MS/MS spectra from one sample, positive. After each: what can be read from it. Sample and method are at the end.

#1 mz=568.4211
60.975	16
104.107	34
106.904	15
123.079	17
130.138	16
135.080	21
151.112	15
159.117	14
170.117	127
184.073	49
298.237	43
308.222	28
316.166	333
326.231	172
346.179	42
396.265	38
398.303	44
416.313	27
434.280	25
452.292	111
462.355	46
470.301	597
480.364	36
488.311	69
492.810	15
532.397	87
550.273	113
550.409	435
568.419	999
Best ion formula, uncertain: C32H58NO7+. This scan alone may not settle the call. RT 7.7 min.

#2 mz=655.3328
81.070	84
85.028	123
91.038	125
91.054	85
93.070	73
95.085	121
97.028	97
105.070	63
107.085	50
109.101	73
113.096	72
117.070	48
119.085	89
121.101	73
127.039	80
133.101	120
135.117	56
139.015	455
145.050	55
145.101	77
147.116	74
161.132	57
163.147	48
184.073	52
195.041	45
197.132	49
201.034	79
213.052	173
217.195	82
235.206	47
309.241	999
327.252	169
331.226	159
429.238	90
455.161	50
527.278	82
Best ion formula, uncertain: C33H51O13+. RT 8.0 min.
Assigned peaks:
- 331.226 C21H31O3+
- 327.252 C19H35O4+
- 309.241 C19H33O3+
- 217.195 C16H25+
- 197.132 C15H17+
- 163.147 C12H19+
- 161.132 C12H17+
- 147.116 C11H15+
- 145.101 C11H13+
- 145.050 C6H9O4+
- 135.117 C10H15+
- 133.101 C10H13+
- 127.039 C6H7O3+
- 121.101 C9H13+
- 119.085 C9H11+
- 117.070 C9H9+
- 113.096 C7H13O+
- 109.101 C8H13+
- 107.085 C8H11+
- 105.070 C8H9+
- 97.028 C5H5O2+
- 95.085 C7H11+
- 93.070 C7H9+
- 91.054 C7H7+
- 91.038 C3H7O3+
- 85.028 C4H5O2+
- 81.070 C6H9+

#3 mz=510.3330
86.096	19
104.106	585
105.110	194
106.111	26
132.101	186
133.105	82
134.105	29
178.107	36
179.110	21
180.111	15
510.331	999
[M+H]+ of C28H45NO7; a weak lead is CCC=CCC=CCC=CCC=CCC=CCC(=O)OCC(O)COC(OCC[N+](C)(C)C)C(=O)[O-] or something close to it. The selected precursor is its M+2 isotope peak. RT 8.2 min.

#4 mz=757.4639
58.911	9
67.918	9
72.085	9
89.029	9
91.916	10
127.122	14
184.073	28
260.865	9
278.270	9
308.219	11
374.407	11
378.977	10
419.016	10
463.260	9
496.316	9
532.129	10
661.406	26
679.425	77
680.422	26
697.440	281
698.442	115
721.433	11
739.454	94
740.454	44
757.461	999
Best ion formula, uncertain: C42H65N2O10+. This scan alone may not settle the call. RT 8.0 min.
Assigned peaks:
- 757.461 C42H65N2O10+ precursor
- 697.440 C40H61N2O8+ loss of C2H4O2
- 679.425 C37H61NO10+•
- 661.406 C41H57O7+ loss of CH8N2O3
- 127.122 C7H15N2+

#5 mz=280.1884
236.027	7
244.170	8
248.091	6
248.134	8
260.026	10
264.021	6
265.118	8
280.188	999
Ion formula C14H27NNaO3+; adduct and structure open. Another ion of the same compound would help confirm this. RT 8.0 min.

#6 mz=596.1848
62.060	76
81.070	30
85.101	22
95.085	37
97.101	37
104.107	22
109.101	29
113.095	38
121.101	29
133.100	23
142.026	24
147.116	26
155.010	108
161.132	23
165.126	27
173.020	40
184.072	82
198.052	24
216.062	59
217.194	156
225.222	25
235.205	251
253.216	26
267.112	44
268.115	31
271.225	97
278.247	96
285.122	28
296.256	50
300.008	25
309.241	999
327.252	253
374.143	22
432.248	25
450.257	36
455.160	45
Small ions: 62.060 C2H8NO+. Formula candidates: C22H35N3O14P+ (score 0.08, explains 94%). RT 8.0 min.

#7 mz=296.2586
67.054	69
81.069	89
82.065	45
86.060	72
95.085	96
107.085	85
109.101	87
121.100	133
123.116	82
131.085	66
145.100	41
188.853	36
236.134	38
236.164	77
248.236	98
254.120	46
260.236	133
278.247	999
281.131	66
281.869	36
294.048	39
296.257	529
Tentatively the lipid SPB 18:3;O2 (C18H33NO2, [M+H]+). RT 8.1 min.
Assigned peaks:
- 296.257 C18H34NO2+ precursor
- 278.247 C18H32NO+ loss of H2O
- 260.236 C18H30N+ loss of 2 H2O
- 248.236 C17H30N+ loss of CH4O2
- 145.100 C11H13+ loss of C7H21NO2
- 131.085 C10H11+ loss of C8H23NO2
- 123.116 C9H15+ loss of C9H19NO2
- 121.100 C9H13+ loss of C9H21NO2
- 109.101 C8H13+ loss of C10H21NO2
- 107.085 C8H11+ loss of C10H23NO2
- 95.085 C7H11+
- 86.060 C4H8NO+
- 82.065 C5H8N+
- 81.069 C6H9+
- 67.054 C5H7+

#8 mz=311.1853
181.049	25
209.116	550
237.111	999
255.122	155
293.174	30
C17H27O5+; most likely C17H26O5 as [M+H]+. No structure assigned. RT 8.1 min.
Assigned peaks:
- 255.122 C13H19O5+ loss of C4H8
- 237.111 C13H17O4+ loss of C4H10O
- 209.116 C12H17O3+ loss of C5H10O2

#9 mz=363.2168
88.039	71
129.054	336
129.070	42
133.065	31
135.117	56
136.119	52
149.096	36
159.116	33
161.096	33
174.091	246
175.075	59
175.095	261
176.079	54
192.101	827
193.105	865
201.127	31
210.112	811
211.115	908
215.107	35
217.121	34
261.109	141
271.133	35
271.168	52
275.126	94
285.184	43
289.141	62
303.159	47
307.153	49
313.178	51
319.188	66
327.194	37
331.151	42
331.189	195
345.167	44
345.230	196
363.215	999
Ion formula C21H31O5+; adduct and structure open. This scan alone may not settle the call. Some main peaks are unassigned, so the spectrum may be mixed. RT 8.1 min.

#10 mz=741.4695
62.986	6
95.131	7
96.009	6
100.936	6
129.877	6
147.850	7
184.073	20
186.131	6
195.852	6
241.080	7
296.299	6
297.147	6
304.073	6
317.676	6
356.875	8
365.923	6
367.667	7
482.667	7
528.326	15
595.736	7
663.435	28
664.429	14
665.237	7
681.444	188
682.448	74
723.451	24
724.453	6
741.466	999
Best ion formula, uncertain: C45H66NaO7+. This scan alone may not settle the call. RT 7.8 min.
Assigned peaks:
- 741.466 C45H66NaO7+ precursor
- 681.444 C43H62NaO5+ loss of C2H4O2
- 663.435 C43H60NaO4+ loss of C2H6O3
- 184.073 C9H12O4+•

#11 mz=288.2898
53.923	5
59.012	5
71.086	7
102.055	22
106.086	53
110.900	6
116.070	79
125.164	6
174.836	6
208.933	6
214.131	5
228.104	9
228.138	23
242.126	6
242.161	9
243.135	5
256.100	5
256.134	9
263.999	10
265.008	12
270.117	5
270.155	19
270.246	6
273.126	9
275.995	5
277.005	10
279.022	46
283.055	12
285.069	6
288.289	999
Ion formula C17H38NO2+; adduct and structure open. RT 7.6 min.

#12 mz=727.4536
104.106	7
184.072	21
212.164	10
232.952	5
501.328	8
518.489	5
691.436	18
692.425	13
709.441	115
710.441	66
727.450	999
C41H63N2O9+; most likely C41H62N2O9 as [M+H]+. No structure assigned. RT 7.7 min.
Assigned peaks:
- 727.450 C41H63N2O9+ precursor
- 709.441 C41H61N2O8+ loss of H2O
- 501.328 C29H45N2O5+
- 212.164 C12H22NO2+
- 184.072 C9H12O4+•
- 104.106 C5H14NO+

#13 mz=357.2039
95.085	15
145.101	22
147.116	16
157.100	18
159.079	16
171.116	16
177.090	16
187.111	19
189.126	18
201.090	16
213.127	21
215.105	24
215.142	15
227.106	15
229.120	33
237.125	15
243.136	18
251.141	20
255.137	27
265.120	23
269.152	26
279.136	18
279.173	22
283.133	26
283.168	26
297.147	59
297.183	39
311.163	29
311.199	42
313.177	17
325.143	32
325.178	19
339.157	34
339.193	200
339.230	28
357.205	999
Losses from the precursor: H2O to 339.193. Small ions: 171.116 C13H15+, 157.100 C12H13+, 147.116 C11H15+, 145.101 C11H13+, 95.085 C7H11+. RT 8.1 min.

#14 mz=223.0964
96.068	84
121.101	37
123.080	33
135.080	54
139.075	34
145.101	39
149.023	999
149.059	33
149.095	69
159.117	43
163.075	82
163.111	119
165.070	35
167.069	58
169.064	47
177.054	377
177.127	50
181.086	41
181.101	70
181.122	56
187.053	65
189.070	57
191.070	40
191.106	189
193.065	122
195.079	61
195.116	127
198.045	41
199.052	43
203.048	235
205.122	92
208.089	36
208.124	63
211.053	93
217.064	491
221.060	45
Tentatively Diethyl phthalate, CCOC(=O)c1ccccc1C(=O)OCC (C12H14O4, [M+H]+). RT 7.8 min.
Ranked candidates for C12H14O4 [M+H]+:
- 64% Diethyl phthalate, CCOC(=O)c1ccccc1C(=O)OCC
- 36% something else
Assigned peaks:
- 191.070 C11H11O3+ loss of CH4O
- 181.086 C10H13O3+ loss of C2H2O
- 177.054 C10H9O3+ loss of C2H6O
- 169.064 C12H9O+ loss of 3 H2O
- 167.069 C9H11O3+ loss of C3H4O
- 163.075 C10H11O2+ loss of C2H4O2
- 149.095 C10H13O+ loss of C2H2O3
- 149.023 C8H5O3+ loss of C4H10O
- 135.080 C9H11O+ loss of C3H4O3

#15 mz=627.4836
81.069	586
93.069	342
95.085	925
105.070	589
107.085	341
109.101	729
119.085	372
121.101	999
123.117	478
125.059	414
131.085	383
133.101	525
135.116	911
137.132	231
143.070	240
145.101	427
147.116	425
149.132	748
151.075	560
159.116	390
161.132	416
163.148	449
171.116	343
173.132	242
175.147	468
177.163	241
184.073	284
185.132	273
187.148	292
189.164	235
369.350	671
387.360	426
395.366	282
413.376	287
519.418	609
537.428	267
C36H67O8+; most likely C36H66O8 as [M+H]+. No structure assigned. RT 7.7 min.
Assigned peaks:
- 537.428 C36H57O3+ loss of H10O5
- 387.360 C27H47O+
- 189.164 C14H21+
- 187.148 C14H19+
- 185.132 C14H17+
- 184.073 C9H12O4+•
- 177.163 C13H21+
- 175.147 C13H19+
- 173.132 C13H17+
- 171.116 C13H15+
- 163.148 C12H19+
- 161.132 C12H17+
- 159.116 C12H15+
- 151.075 C9H11O2+
- 149.132 C11H17+
- 147.116 C11H15+
- 145.101 C11H13+
- 143.070 C7H11O3+
- 137.132 C10H17+
- 135.116 C10H15+
- 133.101 C10H13+
- 131.085 C10H11+
- 125.059 C7H9O2+
- 123.117 C9H15+
- 121.101 C9H13+
- 119.085 C9H11+
- 109.101 C8H13+
- 107.085 C8H11+
- 105.070 C8H9+
- 95.085 C7H11+
- 93.069 C7H9+
- 81.069 C6H9+

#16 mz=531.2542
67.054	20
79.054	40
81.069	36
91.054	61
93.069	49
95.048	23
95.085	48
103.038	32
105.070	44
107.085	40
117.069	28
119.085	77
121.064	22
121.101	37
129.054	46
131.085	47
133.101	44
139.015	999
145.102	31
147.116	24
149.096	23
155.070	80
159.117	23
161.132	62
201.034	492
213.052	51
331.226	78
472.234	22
Small ions: 161.132 C12H17+, 155.070 C8H11O3+, 119.085 C9H11+, 91.054 C7H7+. RT 8.2 min.

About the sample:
Source given for the study: environmental samples
Mass spectrometer: LTQ Orbitrap Elite
Material: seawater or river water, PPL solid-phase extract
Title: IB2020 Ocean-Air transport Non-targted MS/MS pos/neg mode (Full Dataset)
